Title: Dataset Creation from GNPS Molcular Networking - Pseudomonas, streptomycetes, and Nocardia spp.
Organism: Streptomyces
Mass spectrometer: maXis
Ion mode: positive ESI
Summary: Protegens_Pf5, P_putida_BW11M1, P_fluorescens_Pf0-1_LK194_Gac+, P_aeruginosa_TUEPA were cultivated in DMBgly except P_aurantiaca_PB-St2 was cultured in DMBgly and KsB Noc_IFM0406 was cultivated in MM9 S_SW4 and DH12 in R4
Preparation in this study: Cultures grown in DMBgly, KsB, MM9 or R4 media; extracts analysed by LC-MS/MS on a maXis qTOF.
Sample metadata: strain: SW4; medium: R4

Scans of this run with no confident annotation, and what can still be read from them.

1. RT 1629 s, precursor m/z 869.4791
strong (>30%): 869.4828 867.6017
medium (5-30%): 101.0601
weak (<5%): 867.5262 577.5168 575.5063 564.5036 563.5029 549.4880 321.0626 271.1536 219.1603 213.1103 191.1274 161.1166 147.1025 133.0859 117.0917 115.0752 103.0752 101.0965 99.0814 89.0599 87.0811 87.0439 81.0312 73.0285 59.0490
Fragments with one fitting formula: 133.0859 C6H13O3+, 117.0917 C6H13O2+, 115.0752 C6H11O2+, 103.0752 C5H11O2+, 101.0601 C5H9O2+, 89.0599 C4H9O2+, 87.0439 C4H7O2+, 59.0490 C3H7O+. No formula scored well. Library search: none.

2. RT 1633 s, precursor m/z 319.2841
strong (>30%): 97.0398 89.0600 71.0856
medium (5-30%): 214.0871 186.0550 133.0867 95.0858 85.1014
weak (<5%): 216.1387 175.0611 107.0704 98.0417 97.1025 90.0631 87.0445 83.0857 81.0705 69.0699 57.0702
[M+H]+ of C18H38O4; probably Triethylene Glycol Monododecyl Ether, CCCCCCCCCCCCOCCOCCOCCO or a near isomer.
Assigned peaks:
  57.0702 C4H9+
  71.0856 C5H11+
  85.1014 C6H13+
  95.0858 C7H11+
Chance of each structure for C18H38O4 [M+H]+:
  Triethylene Glycol Monododecyl Ether, CCCCCCCCCCCCOCCOCCOCCO, p=0.15
  something else, p=0.85

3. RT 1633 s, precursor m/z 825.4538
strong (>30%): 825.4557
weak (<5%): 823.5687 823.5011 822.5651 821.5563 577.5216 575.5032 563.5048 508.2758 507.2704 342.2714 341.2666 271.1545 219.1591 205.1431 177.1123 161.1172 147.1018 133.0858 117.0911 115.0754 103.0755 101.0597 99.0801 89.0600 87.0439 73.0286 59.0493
Fragments with one fitting formula: 161.1172 C8H17O3+, 147.1018 C7H15O3+, 133.0858 C6H13O3+, 117.0911 C6H13O2+, 115.0754 C6H11O2+, 103.0755 C5H11O2+, 101.0597 C5H9O2+, 89.0600 C4H9O2+, 87.0439 C4H7O2+, 73.0286 C3H5O2+, 59.0493 C3H7O+. No formula scored well. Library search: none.
